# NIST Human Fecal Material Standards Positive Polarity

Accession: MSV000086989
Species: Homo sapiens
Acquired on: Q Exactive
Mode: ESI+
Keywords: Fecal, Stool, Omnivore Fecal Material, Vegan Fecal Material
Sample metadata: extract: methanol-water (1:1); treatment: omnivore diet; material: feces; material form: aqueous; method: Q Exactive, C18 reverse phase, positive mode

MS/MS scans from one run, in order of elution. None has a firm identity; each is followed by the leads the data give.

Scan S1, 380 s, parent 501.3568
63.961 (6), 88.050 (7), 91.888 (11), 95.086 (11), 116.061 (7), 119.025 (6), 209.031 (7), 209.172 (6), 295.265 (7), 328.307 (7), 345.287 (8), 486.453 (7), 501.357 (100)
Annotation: Tentative composition C31H49O5+. A better scan would help confirm this.

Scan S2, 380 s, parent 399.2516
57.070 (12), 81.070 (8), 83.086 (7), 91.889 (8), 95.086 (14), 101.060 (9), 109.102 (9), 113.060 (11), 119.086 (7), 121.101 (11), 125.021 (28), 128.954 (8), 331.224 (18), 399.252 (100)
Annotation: Tentative composition C23H36NaO4+.

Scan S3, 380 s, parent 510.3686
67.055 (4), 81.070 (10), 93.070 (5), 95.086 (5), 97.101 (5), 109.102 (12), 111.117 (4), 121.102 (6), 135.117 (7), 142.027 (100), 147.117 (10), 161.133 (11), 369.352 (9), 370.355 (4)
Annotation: [M+H]+ of C29H52NO4P; probably CC(C)CCCC(C)C1CCC2C3CC=C4CC(OP(=O)(O)OCCN)CCC4(C)C3CCC12C or a near isomer. Likely class: Steroids and steroid derivatives.
Structure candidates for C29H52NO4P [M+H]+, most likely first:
  CC(C)CCCC(C)C1CCC2C3CC=C4CC(OP(=O)(O)OCCN)CCC4(C)C3CCC12C 37%
  something else 63%

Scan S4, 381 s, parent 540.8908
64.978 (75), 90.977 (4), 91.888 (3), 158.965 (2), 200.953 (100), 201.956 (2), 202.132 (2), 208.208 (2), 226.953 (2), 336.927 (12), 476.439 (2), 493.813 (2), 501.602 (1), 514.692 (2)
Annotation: Likely inorganic or metal-containing ion.

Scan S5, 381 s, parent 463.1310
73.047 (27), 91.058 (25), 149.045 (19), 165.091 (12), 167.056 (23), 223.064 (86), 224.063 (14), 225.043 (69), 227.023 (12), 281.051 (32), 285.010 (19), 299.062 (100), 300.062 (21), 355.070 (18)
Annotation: No formula scored well. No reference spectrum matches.

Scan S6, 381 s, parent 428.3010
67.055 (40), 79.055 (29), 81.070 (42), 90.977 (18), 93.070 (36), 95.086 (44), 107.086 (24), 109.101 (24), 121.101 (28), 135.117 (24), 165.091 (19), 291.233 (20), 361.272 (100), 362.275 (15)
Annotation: Ion C23H42NO6+, likely [M+NH4]+ of C23H38O6; structure open. Likely class: Fatty Acyls.

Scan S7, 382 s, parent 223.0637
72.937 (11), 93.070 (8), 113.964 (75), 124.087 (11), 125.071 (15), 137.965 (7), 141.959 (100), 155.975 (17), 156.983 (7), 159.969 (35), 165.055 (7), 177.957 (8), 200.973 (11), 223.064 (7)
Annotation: Likely inorganic or metal-containing ion.

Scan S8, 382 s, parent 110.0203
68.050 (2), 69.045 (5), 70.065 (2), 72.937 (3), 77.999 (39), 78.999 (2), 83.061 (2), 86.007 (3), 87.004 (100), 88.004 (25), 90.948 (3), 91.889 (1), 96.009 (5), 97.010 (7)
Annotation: Reads as magnesium adduct ion (MgC2H4N3O+).

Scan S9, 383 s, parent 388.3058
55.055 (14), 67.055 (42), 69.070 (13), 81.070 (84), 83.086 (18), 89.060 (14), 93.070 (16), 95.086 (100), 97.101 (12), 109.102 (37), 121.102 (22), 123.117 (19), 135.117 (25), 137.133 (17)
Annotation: Tentatively 1,4r-diacetoxy-2r-hydroxy-n-heptadeca-16-ene, C=CCCCCCCCCCCCC(CC(O)COC(C)=O)OC(C)=O or a related isomer (C21H38O5, [M+NH4]+).
Structure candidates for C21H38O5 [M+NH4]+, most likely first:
  1,4r-diacetoxy-2r-hydroxy-n-heptadeca-16-ene, C=CCCCCCCCCCCCC(CC(O)COC(C)=O)OC(C)=O 23%
  1,2r-diacetoxy-4r-hydroxy-n-heptadeca-16-ene, C=CCCCCCCCCCCCC(O)CC(COC(C)=O)OC(C)=O 10%
  [(2R,4R)-2-acetyloxy-1-hydroxyheptadec-16-en-4-yl] acetate, C=CCCCCCCCCCCCC(CC(CO)OC(C)=O)OC(C)=O 6%
  something else 61%

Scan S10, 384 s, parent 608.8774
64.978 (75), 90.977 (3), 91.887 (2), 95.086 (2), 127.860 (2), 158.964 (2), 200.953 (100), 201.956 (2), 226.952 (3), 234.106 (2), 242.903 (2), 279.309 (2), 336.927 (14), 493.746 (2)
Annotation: Likely inorganic or metal-containing ion.

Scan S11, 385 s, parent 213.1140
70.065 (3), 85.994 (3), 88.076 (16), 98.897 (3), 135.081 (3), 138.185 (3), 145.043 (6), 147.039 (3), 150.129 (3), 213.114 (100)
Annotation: By mass alone: 135.081 C9H11O+, 70.065 C4H8N+. Possible markers: 70.065 (proline immonium). No formula scored well. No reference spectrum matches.

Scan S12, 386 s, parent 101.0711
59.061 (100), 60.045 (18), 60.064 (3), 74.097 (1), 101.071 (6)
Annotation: Mass differences fit C2H2O to 59.061. Ion C4H9N2O+, likely [M+H]+ of C4H8N2O; structure open. Likely class: Carboxylic acids and derivatives.
Structure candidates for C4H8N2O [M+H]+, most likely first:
  N-(1-aminoethylidene)acetamide, CC(=O)N=C(C)N 20%
  N-(methyliminomethyl)acetamide, CN=CNC(C)=O 5%
  something else 75%

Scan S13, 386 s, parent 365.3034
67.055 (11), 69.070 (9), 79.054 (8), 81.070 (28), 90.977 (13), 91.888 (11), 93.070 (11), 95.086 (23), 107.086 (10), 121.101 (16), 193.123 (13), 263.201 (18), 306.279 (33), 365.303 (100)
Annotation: By mass alone: 121.101 C9H13+, 107.086 C8H11+, 95.086 C7H11+, 93.070 C7H9+, 81.070 C6H9+, 79.054 C6H7+, 69.070 C5H9+, 67.055 C5H7+. No formula scored well. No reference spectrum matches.

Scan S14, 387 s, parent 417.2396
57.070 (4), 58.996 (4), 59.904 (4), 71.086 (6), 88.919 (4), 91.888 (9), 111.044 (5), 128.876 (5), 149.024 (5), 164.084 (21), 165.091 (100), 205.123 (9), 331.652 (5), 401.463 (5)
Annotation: By mass alone: 71.086 C5H11+. Tentative formulas, best first: C23H33N2O5+, score 0.27; C21H38O6P+, score 0.10. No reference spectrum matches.

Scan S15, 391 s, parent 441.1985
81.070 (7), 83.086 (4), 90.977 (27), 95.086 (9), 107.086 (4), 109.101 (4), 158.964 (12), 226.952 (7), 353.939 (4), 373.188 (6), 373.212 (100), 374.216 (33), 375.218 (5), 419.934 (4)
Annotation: By mass alone: 95.086 C7H11+, 81.070 C6H9+. No formula scored well. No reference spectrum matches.

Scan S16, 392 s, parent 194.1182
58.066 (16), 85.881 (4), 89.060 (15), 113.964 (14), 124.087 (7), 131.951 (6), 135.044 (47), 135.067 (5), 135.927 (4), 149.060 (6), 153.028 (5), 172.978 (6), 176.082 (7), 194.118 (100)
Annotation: Mass differences fit C2H7N to 149.060, C3H9N to 135.044. Ion C11H16NO2+, likely [M+H]+ of C11H15NO2; structure open. A better scan would help confirm this.
Structure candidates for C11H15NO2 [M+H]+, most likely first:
  Butyl 4-aminobenzoate, CCCCOC(=O)c1ccc(N)cc1 8%
  CNC(C)Cc1cccc(C(=O)O)c1 (in silico) 3%
  1,3-Benzodioxolylbutanamine, CCC(N)Cc1ccc2c(c1)OCO2 3%
  something else 86%

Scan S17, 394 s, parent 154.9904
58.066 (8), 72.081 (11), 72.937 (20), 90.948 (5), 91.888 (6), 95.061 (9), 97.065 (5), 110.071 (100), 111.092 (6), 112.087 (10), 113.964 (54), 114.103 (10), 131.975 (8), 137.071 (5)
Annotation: Reads as iron adduct ion (FeC4H7N2O+). A better scan would help confirm this.

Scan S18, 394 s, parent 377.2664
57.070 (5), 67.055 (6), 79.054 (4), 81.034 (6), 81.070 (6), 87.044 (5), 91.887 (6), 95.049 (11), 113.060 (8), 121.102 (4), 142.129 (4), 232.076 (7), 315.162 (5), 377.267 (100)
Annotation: Ion C21H38NaO4+, likely [M+Na]+ of C21H38O4; structure open. A better scan would help confirm this.

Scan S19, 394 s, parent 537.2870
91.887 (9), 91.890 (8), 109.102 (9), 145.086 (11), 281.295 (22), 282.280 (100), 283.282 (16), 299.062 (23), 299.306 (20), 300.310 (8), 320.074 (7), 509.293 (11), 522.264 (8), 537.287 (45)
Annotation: Mass differences fit CO to 509.293. By mass alone: 145.086 C7H13O3+, 109.102 C8H13+. No formula scored well. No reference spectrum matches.

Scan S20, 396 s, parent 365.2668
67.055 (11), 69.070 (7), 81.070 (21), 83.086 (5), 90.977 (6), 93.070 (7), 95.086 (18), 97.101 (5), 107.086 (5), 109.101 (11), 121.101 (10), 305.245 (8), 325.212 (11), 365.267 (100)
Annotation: Mass differences fit C2H4O2 to 305.245. Ion C20H38NaO4+, likely [M+Na]+ of C20H38O4; structure open. Likely class: Fatty Acyls.
Structure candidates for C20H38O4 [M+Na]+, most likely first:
  12-acetyloxyoctadecanoic acid, CCCCCCC(CCCCCCCCCCC(=O)O)OC(C)=O 13%
  9-acetyloxyoctadecanoic acid, CCCCCCCCCC(CCCCCCCC(=O)O)OC(C)=O 8%
  8-acetyloxyoctadecanoic acid, CCCCCCCCCCC(CCCCCCC(=O)O)OC(C)=O 5%
  10-acetyloxyoctadecanoic acid, CCCCCCCCC(CCCCCCCCC(=O)O)OC(C)=O 5%
  something else 69%

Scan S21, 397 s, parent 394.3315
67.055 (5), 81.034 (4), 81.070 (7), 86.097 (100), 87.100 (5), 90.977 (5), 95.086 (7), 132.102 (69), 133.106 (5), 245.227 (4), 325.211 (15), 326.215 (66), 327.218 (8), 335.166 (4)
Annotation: Likely the lipid FA 18:2 amide of leucine (C24H43NO3, [M+H]+).

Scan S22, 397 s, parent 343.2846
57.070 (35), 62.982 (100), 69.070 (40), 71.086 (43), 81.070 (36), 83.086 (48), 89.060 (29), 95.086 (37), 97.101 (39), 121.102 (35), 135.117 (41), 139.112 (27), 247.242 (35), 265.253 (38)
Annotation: Ion formula C20H39O4+; adduct and structure open.

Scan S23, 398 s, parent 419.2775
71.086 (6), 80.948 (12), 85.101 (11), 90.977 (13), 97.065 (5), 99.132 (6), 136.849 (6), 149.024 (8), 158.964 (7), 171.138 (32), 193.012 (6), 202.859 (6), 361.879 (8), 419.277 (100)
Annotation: Tentative composition C23H40NaO5+. A better scan would help confirm this.

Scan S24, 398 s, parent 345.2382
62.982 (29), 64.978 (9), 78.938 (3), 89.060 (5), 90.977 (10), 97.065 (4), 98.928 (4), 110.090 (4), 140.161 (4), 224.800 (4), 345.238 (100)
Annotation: By mass alone: 97.065 C6H9O+, 89.060 C4H9O2+. Possible markers: 89.060 (polyethylene glycol unit). No formula scored well. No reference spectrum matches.

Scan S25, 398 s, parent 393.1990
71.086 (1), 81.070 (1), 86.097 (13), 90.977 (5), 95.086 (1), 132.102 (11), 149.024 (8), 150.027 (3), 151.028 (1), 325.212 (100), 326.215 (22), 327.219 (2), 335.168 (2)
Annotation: By mass alone: 132.102 C6H14NO2+, 86.097 C5H12N+. No formula scored well. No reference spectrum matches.

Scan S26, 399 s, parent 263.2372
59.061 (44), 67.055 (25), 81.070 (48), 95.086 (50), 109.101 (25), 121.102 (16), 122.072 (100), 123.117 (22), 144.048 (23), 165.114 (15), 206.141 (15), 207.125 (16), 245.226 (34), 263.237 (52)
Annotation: Mass differences fit H2O to 245.226. Ion formula C18H31O+; adduct and structure open.

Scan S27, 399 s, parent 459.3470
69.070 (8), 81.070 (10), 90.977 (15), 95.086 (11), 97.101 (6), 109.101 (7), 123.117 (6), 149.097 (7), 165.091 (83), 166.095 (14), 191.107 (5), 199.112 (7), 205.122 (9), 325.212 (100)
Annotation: Tentative composition C29H47O4+. The call may need more than this one scan. Much of the strong signal is not assigned to this ion.

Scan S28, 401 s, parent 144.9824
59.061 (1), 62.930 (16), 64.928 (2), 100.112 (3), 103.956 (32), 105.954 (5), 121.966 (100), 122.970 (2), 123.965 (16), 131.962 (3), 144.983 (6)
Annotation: Likely inorganic or metal-containing ion.

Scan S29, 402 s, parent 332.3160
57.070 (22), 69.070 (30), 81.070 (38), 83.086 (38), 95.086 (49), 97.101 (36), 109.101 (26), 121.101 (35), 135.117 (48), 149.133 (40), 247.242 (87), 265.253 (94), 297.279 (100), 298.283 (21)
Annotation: Mass differences fit H2O + NH3 to 297.279. Tentatively methyl 11-hydroxyoctadecanoate, CCCCCCCC(O)CCCCCCCCCC(=O)OC or a related isomer (C19H38O3, [M+NH4]+). Likely class: Fatty Acyls.
Structure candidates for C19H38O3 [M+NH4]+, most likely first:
  Methyl 12-hydroxyoctadecanoate, CCCCCCC(O)CCCCCCCCCCC(=O)OC 14%
  methyl 10-hydroxyoctadecanoate, CCCCCCCCC(O)CCCCCCCCC(=O)OC 10%
  methyl (9R)-9-hydroxyoctadecanoate, CCCCCCCCCC(O)CCCCCCCC(=O)OC 8%
  methyl 11-hydroxyoctadecanoate, CCCCCCCC(O)CCCCCCCCCC(=O)OC 7%
  methyl 13-hydroxyoctadecanoate, CCCCCC(O)CCCCCCCCCCCC(=O)OC 3%
  something else 58%
